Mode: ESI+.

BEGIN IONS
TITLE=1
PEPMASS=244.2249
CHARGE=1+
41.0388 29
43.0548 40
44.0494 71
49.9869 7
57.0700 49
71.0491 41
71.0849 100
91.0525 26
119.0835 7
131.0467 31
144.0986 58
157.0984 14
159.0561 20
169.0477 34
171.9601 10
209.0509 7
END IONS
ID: Ion formula probably C14H30NO2+. (p = 0.85). Observed at 11.3 min. Energy setting: 20.
Peak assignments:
- m/z 41.0388 C3H5+
- m/z 43.0548 C3H7+
- m/z 44.0494 C2H6N+
- m/z 57.0700 C4H9+
- m/z 71.0491 C4H7O+
- m/z 71.0849 C5H11+

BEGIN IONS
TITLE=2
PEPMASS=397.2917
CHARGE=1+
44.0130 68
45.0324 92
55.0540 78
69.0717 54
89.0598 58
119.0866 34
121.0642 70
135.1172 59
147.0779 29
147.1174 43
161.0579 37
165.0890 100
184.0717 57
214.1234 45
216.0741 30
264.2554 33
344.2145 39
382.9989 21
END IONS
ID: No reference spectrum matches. No formula scored well. Fragments with one fitting formula: 121.0642 C8H9O+, 55.0540 C4H7+. Observed at 11.4 min. Energy setting: 20.

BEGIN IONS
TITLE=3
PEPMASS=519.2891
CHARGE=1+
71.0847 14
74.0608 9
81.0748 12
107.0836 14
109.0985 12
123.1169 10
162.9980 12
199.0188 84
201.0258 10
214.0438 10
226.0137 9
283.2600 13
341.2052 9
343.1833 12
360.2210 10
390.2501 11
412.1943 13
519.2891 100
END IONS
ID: Ion formula probably C27H44NaO8+. This scan alone may not settle the call. Observed at 11.3 min. Energy setting: 20.

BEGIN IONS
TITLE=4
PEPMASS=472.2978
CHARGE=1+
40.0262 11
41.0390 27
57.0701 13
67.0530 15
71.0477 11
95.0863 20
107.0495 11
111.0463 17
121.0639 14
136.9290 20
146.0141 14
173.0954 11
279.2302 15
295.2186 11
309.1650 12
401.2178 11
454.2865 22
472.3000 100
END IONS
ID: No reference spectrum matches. No formula scored well. Fragments with one fitting formula: 121.0639 C8H9O+. Observed at 11.2 min. Energy setting: 20.

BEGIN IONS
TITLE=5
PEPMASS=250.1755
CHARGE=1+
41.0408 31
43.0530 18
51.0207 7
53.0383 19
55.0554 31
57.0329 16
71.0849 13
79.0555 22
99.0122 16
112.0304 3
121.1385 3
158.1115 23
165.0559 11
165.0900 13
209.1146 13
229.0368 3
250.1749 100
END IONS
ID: Ion formula C13H25NNaO2+; adduct and structure open. Another ion of the same compound would help confirm this. Observed at 11.4 min. Energy setting: 20.

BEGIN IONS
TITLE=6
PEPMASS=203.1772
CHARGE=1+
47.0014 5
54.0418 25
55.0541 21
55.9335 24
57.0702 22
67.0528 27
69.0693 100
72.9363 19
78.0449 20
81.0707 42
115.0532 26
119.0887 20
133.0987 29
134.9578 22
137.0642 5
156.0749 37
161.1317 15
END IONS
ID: Ion formula probably C15H23+. Observed at 11.2 min. Energy setting: 20.

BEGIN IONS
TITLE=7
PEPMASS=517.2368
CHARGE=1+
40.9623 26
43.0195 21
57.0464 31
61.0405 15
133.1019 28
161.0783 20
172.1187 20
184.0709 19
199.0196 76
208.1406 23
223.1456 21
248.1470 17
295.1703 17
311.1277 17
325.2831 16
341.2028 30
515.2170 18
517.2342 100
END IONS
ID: Ion formula probably C26H38NaO9+. This scan alone may not settle the call. Observed at 11.4 min. Energy setting: 20.

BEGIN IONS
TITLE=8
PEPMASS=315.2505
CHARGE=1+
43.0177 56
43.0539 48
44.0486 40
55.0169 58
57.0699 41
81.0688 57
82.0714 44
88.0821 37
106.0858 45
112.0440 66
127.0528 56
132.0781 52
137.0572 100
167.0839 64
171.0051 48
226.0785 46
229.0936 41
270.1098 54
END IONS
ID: Ion formula probably C18H35O4+. This scan alone may not settle the call. Some main peaks are unassigned, so the spectrum may be mixed. Observed at 11.3 min. Energy setting: 20.

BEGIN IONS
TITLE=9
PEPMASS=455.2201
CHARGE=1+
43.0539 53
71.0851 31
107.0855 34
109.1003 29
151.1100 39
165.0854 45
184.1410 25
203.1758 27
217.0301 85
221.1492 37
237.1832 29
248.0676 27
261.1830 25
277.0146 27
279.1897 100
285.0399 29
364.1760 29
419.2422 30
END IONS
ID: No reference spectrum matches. No formula scored well. Precursor loses C6H8O6 to 279.1897. Fragments with one fitting formula: 109.1003 C8H13+, 71.0851 C5H11+, 43.0539 C3H7+. The spectrum may be mixed. Observed at 11.3 min. Energy setting: 20.

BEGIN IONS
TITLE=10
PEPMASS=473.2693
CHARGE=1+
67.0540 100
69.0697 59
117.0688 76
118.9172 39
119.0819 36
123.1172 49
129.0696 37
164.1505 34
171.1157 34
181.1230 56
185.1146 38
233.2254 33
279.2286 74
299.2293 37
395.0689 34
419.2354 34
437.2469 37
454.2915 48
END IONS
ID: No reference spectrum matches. No formula scored well. Fragments with one fitting formula: 171.1157 C13H15+, 117.0688 C9H9+, 69.0697 C5H9+, 67.0540 C5H7+. Observed at 11.2 min. Energy setting: 20.

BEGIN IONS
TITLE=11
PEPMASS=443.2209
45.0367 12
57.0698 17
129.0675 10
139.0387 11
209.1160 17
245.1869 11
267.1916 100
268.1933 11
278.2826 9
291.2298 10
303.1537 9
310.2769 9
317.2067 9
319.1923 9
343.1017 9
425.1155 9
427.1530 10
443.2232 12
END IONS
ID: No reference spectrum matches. No formula scored well. Precursor loses C6H8O6 to 267.1916. Fragments with one fitting formula: 57.0698 C4H9+. Observed at 11.1 min. Energy setting: 20.

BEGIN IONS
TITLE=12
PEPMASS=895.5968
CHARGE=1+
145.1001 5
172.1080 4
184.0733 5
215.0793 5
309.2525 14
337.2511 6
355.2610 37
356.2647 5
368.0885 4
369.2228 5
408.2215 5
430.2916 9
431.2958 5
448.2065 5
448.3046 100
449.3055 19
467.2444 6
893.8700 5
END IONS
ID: Ion formula probably C52H83N2O10+. Class: Steroids and steroid derivatives. (p = 0.84). Observed at 11.4 min. Energy setting: 20.
Peak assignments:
- m/z 145.1001 C11H13+
- m/z 215.0793 C12H11N2O2+
- m/z 337.2511 C24H33O+
- m/z 355.2610 C24H35O2+
- m/z 368.0885 C23H14NO4+
- m/z 430.2916 C26H40NO4+
- m/z 448.3046 C29H40N2O2+•
- m/z 467.2444 C34H31N2+

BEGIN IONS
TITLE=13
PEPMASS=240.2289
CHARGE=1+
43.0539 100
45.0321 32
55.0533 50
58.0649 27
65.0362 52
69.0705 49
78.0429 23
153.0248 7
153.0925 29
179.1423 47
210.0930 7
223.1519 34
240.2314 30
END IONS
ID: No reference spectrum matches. No formula scored well. Observed at 11.2 min. Energy setting: 20.

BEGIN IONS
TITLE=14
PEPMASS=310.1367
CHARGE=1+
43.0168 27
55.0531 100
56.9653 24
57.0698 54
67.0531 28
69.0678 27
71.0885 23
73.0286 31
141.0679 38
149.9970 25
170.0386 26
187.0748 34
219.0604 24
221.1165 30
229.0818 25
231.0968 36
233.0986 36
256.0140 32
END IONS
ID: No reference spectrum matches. No formula scored well. Fragments with one fitting formula: 57.0698 C4H9+. Observed at 11.2 min. Energy setting: 20.

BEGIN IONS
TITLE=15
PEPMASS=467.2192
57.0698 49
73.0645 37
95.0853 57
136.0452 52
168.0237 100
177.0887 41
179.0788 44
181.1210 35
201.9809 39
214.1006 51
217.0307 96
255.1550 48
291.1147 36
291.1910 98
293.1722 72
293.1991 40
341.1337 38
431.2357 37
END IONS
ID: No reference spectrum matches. No formula scored well. Fragments with one fitting formula: 95.0853 C7H11+, 73.0645 C4H9O+, 57.0698 C4H9+. Observed at 11.3 min. Energy setting: 20.

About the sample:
Sample origin: Homo sapiens
MS platform: Bruker TIMS tof MS
Sample: material: urine; extract: FASP residue (concentrate); chromatography: Reversed phase; Bruker Intensity Solo 1.8 C18-2 (2.1 × 100 mm 1.8 μm 90 Å)
Study: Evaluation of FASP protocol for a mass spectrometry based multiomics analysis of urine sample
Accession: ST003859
